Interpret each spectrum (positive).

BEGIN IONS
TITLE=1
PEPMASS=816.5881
816.5874 100 C46H84NNaO7P+ (precursor)
184.0721 35
146.9817 31
757.5117 17 C43H75NaO7P+ (loss of C3H9N)
633.5236 15
634.5277 9
758.5123 9 C42H74NNaO7P+ (loss of C4H10)
813.6168 8
814.5680 6
759.5226 6 C43H77NaO7P+ (loss of C3H7N)
END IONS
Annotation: Ion formula probably C46H84NNaO7P+. Class: Glycerophospholipids. Confidence 0.77. tR 11.2 min.

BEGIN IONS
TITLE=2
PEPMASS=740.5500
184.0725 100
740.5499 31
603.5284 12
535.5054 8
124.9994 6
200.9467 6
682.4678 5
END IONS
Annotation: Ion formula probably C40H80NNaO7P+. This ion alone may not settle the call. Confidence 0.55. tR 11.5 min.

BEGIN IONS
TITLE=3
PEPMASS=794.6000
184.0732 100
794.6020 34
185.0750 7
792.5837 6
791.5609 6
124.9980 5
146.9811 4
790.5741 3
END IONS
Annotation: Ion formula probably C46H85NO7P+. Confidence 0.63. tR 11.6 min.

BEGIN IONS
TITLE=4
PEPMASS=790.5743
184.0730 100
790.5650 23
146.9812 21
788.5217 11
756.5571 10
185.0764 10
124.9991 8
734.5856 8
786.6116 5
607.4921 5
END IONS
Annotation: Likely the lipid PC O-38:7 (C46H80NO7P, [M+H]+). Confidence 0.73. tR 11.7 min.

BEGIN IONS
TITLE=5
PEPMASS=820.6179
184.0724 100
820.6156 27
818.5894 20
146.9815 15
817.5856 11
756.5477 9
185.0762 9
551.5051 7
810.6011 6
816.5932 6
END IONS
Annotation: [M+H]+ of PC O-40:6, C48H86NO7P. A better scan would help confirm this. Confidence 0.91. tR 11.7 min.

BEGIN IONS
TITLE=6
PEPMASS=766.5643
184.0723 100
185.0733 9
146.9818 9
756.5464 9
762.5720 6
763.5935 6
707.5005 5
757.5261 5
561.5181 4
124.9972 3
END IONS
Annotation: C40H81NO10P+; most likely C40H80NO10P as [M+H]+. No structure assigned. Confidence 0.87. tR 11.8 min.

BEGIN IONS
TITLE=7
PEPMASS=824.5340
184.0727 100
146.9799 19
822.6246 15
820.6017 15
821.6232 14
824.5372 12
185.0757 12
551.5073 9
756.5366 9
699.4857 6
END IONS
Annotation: Ion formula probably C45H79NO10P+. Confidence 0.52. tR 11.8 min.

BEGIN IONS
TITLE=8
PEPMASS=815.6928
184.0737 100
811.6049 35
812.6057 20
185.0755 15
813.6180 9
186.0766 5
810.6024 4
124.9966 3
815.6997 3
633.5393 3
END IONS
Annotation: A weak lead: SM 42:1;O2, C47H95N2O6P, [M+H]+. A better scan would help confirm this. Confidence 0.56. tR 11.8 min.

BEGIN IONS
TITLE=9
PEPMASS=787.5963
184.0733 100
784.5870 35
783.5669 23
337.2750 16
756.5511 13 C42H79NO8P+ (loss of CH5N)
185.0757 12
782.5742 12
339.2857 11 C21H39O3+
146.9818 10
599.5102 9
END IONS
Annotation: Ion formula probably C43H84N2O8P+. tR 11.9 min.

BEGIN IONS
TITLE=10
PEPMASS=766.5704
184.0738 100
762.5992 16
185.0769 16
763.6031 11
186.0751 11 C8H12NO4+
756.5511 10
146.9818 10
599.4976 7
125.0007 6
709.5076 6
END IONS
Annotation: Composition C44H81NO7P+; not identified further. A better scan would help confirm this. Confidence 0.96. tR 12.0 min.

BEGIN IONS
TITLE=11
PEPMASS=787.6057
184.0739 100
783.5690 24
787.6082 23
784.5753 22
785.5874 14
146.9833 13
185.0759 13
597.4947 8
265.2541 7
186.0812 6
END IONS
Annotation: Ion formula probably C44H85NO8P+. What was isolated is the M+1 isotope of that ion. Confidence 0.85. tR 12.0 min.

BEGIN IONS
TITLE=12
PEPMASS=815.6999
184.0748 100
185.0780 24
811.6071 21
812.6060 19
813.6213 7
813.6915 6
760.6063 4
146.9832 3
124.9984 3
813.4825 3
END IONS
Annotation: C47H96N2O6P+; most likely C47H95N2O6P as [M+H]+. No structure assigned. A better scan would help confirm this. Confidence 0.88. tR 12.0 min.

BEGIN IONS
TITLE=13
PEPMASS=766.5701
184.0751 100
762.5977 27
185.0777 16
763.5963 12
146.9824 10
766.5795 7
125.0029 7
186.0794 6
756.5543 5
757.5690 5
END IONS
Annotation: Composition C44H81NO7P+; not identified further. A better scan would help confirm this. Confidence 0.97. tR 12.0 min.

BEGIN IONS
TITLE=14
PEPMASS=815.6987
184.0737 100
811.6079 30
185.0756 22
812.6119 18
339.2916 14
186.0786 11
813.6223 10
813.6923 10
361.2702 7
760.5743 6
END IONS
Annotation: C47H96N2O6P+; most likely C47H95N2O6P as [M+H]+. No structure assigned. A better scan would help confirm this. Confidence 0.87. tR 12.0 min.

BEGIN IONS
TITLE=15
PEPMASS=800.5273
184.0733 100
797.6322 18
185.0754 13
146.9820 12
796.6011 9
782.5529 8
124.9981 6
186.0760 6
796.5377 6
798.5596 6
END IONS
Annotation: C46H75NO8P+; most likely C46H74NO8P as [M+H]+. No structure assigned. A better scan would help confirm this. Confidence 0.83. tR 12.1 min.

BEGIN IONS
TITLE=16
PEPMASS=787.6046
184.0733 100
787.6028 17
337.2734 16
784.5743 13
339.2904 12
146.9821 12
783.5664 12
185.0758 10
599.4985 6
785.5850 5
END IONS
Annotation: Composition C44H85NO8P+; not identified further. What was isolated is the M+1 isotope of that ion. Confidence 0.94. tR 12.2 min.

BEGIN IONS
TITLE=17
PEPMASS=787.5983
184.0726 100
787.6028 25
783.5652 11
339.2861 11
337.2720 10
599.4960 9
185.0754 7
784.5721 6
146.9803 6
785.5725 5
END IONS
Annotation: Ion formula probably C44H85NO8P+. Class: Glycerophospholipids. What was isolated is the M+1 isotope of that ion. Confidence 0.86. tR 12.2 min.

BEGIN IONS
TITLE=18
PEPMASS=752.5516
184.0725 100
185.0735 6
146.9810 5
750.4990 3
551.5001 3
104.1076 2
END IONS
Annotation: Ion formula probably C43H79NO7P+. A better scan would help confirm this. Confidence 0.54. tR 12.2 min.

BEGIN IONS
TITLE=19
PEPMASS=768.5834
184.0735 100
146.9796 22
756.5475 20
768.5833 16 C44H83NO7P+ (precursor)
760.5710 14
575.5030 11 C37H67O4+
198.9767 10
754.5509 8
195.0038 7 C5H8O6P+
599.4988 7 C39H67O4+
END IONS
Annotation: Likely the lipid PC O-36:4 (C44H82NO7P, [M+H]+). A better scan would help confirm this. Confidence 0.81. tR 12.3 min.

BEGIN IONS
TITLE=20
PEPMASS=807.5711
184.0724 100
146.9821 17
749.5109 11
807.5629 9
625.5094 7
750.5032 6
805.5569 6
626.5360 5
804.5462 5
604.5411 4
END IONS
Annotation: Likely the lipid PC 38:6 (C46H80NO8P, [M+H]+). What was isolated is the M+1 isotope of that ion. Confidence 0.73. tR 12.4 min.

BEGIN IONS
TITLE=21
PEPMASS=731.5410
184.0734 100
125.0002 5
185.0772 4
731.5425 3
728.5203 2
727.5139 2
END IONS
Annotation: Ion formula probably C40H77NO8P+. What was isolated is the M+1 isotope of that ion. Confidence 0.85. tR 12.5 min.

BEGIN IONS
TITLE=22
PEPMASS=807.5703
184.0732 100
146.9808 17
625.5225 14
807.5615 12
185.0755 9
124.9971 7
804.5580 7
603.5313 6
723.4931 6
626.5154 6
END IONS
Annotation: Likely the lipid PC 38:6 (C46H80NO8P, [M+H]+). What was isolated is the M+1 isotope of that ion. Confidence 0.73. tR 12.6 min.

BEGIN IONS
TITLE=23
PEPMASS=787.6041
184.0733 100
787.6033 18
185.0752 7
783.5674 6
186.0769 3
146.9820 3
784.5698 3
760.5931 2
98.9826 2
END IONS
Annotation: Composition C44H85NO8P+; not identified further. What was isolated is the M+1 isotope of that ion. Confidence 0.95. tR 12.7 min.

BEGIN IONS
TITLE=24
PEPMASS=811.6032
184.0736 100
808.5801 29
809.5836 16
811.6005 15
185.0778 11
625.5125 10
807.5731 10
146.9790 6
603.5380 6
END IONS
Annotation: Likely the lipid PC 38:4 (C46H84NO8P, [M+H]+). What was isolated is the M+1 isotope of that ion. Confidence 0.81. tR 12.8 min.

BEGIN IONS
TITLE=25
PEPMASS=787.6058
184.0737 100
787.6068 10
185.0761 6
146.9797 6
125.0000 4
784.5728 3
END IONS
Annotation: Ion formula probably C44H85NO8P+. Class: Glycerophospholipids. What was isolated is the M+1 isotope of that ion. Confidence 0.89. tR 12.8 min.

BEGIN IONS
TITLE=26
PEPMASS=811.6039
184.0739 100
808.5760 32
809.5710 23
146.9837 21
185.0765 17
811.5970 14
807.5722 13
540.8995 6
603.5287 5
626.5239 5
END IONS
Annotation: Likely the lipid PC 38:4 (C46H84NO8P, [M+H]+). What was isolated is the M+1 isotope of that ion. Confidence 0.79. tR 12.8 min.

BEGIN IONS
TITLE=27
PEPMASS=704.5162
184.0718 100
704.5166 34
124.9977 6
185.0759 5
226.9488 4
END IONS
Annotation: C38H75NO8P+; most likely C38H74NO8P as [M+H]+. No structure assigned. Confidence 0.79. tR 12.8 min.

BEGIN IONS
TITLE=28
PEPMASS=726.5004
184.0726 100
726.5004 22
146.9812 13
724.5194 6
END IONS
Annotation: Likely the lipid PC 32:4 (C40H72NO8P, [M+H]+). Confidence 0.75. tR 12.9 min.

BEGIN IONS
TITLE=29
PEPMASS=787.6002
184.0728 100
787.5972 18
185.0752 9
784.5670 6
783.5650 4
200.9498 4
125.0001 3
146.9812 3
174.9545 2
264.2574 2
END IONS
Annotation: Ion formula probably C44H85NO8P+. What was isolated is the M+1 isotope of that ion. Confidence 0.85. tR 13.3 min.

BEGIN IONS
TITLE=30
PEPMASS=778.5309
184.0722 100
146.9809 21
778.5279 16 C44H77NO8P+ (precursor)
185.0785 11
595.4678 8
239.2341 8 C16H31O+
125.0009 7
577.5029 6
573.4815 6
540.8796 6
END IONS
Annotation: C44H77NO8P+; most likely C44H76NO8P as [M+H]+. No structure assigned. Confidence 0.89. tR 13.3 min.

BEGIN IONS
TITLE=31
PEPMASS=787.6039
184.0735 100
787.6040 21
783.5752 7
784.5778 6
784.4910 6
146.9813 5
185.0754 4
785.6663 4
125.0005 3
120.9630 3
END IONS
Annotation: Ion formula probably C44H85NO8P+. What was isolated is the M+1 isotope of that ion. Confidence 0.89. tR 13.6 min.

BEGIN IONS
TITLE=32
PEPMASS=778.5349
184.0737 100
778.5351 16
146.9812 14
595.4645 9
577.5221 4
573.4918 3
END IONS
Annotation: C44H77NO8P+; most likely C44H76NO8P as [M+H]+. No structure assigned. Class: Glycerophospholipids. Confidence 0.82. tR 13.6 min.

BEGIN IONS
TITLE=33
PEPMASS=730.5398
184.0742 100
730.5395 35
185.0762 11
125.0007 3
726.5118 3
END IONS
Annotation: C40H77NO8P+; most likely C40H76NO8P as [M+H]+. No structure assigned. Confidence 0.86. tR 13.6 min.

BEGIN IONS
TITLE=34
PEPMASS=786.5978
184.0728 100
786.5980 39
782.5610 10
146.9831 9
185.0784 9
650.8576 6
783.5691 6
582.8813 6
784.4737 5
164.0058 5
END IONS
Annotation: Ion formula probably C44H85NO8P+. A better scan would help confirm this. Confidence 0.75. tR 13.9 min.

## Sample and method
Species: Homo sapiens
MS platform: maXis
Clinical group: cystic fibrosis
Material: lung tissue
Extract: ethyl acetate:methanol:water 2:2:1
Project: Cystic Fibrosis Human lung tissue
